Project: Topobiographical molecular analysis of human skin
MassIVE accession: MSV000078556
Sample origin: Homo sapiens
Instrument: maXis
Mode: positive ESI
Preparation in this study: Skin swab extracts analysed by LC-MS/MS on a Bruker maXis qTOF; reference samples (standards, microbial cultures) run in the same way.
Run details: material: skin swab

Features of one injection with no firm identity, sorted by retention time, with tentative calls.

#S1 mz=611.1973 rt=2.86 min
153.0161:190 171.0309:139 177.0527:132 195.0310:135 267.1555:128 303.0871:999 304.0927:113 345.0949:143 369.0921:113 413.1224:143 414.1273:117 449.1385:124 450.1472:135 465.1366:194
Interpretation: Fragments: 465.1366 C22H25O11+, 449.1385 C22H25O10+, 345.0949 C18H17O7+, 267.1555 C15H23O4+, 177.0527 C10H9O3+, 153.0161 C7H5O4+. [M+H]+ of C28H34O15; probably Hesperidin, COc1ccc(C2CC(=O)c3c(O)cc(OC4OC(COC5OC(C)C(O)C(O)C5O)C(O)C(O)C4O)cc3O2)cc1O or a near isomer. Class: Flavonoids. Confidence 0.89.
Possible structures for C28H34O15 [M+H]+ (probability): Hesperidin, COc1ccc(C2CC(=O)c3c(O)cc(OC4OC(COC5OC(C)C(O)C(O)C5O)C(O)C(O)C4O)cc3O2)cc1O 0.10; COc1ccc(C2CC(=O)c3c(O)cc(OC4OC(C)C(O)C(O)C4OC4OC(CO)C(O)C(O)C4O)cc3O2)cc1O 0.09; COc1cc(O)cc(C2CC(=O)c3c(O)cc(OC4OC(CO)C(O)C(O)C4OC4OC(C)C(O)C(O)C4O)cc3O2)c1 0.05; Neohesperidin, COc1ccc(C2CC(=O)c3c(O)cc(OC4OC(CO)C(O)C(O)C4OC4OC(C)C(O)C(O)C4O)cc3O2)cc1O 0.03; COc1cc(C2CC(=O)c3c(O)cc(OC4OC(CO)C(O)C(O)C4OC4OC(C)C(O)C(O)C4O)cc3O2)ccc1O 0.03; not listed 0.70

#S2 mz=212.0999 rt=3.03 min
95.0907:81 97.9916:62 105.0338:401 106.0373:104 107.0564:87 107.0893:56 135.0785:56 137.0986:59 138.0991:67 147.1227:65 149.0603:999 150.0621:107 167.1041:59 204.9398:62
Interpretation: [M+H]+ of C11H14O4; best candidate, uncertain: 2-(2-Hydroxyethoxy)ethyl benzoate, O=C(OCCOCCO)c1ccccc1. What was isolated is the M+1 isotope of that ion. Confidence 0.65.

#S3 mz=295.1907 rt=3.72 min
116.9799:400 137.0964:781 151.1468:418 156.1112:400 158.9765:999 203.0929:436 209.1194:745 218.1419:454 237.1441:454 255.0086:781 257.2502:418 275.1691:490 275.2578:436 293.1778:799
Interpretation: Best ion formula, uncertain: C17H27O4+. A better scan would help confirm this. Some main peaks are unassigned, so the spectrum may be mixed.

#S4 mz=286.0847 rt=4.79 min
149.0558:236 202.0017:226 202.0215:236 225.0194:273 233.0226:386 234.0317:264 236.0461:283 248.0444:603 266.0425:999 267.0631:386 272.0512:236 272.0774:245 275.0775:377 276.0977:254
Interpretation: Best ion formula, uncertain: C16H13FNO3+. A better scan would help confirm this. Some main peaks are unassigned, so the spectrum may be mixed.

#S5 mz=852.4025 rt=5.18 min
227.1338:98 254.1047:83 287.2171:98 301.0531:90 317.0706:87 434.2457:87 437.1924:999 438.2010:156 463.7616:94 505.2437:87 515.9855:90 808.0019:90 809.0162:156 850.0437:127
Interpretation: Best ion formula, uncertain: C48H60NaO12+. What was isolated is the M+1 isotope of that ion. Confidence 0.69.

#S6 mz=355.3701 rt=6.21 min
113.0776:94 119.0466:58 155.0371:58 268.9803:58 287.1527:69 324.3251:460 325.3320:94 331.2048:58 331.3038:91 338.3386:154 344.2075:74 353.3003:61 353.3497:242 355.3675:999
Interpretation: Peaks explained: 338.3386 C22H44NO+, 324.3251 C21H42NO+. Best ion formula, uncertain: C22H47N2O+.

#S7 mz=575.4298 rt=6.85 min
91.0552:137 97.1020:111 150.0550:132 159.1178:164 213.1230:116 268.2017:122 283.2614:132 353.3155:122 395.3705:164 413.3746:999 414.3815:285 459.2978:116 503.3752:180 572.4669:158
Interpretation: Best ion formula, uncertain: C35H59O6+. A better scan would help confirm this. Confidence 0.76.

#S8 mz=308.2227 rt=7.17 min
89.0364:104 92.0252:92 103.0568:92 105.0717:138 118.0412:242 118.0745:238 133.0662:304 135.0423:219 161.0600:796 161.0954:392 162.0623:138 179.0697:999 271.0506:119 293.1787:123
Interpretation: Best ion formula, uncertain: C18H30NO3+. This ion alone may not settle the call. Confidence 0.81.

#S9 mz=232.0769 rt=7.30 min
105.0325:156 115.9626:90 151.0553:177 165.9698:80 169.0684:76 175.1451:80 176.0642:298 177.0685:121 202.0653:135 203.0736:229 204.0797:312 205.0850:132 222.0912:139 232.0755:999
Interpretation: Fragment formulas: 204.0797 C15H10N+, 151.0553 C12H7+. Best ion formula, uncertain: C16H10NO+.

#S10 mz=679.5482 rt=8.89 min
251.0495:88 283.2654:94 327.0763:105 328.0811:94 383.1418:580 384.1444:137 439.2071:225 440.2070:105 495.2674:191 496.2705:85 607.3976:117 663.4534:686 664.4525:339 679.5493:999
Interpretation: Best ion formula, uncertain: C39H76NaO7+. This ion alone may not settle the call. Some main peaks are unassigned, so the spectrum may be mixed.

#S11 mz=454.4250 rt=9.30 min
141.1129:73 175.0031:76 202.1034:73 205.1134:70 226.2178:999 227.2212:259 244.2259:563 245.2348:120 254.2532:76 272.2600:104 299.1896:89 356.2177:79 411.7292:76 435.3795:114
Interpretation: Assigned ions: 272.2600 C16H34NO2+, 244.2259 C14H30NO2+, 226.2178 C14H28NO+. Tentatively the lipid Cer 28:1;O2 (C28H55NO3, [M+H]+). Confidence 0.65.
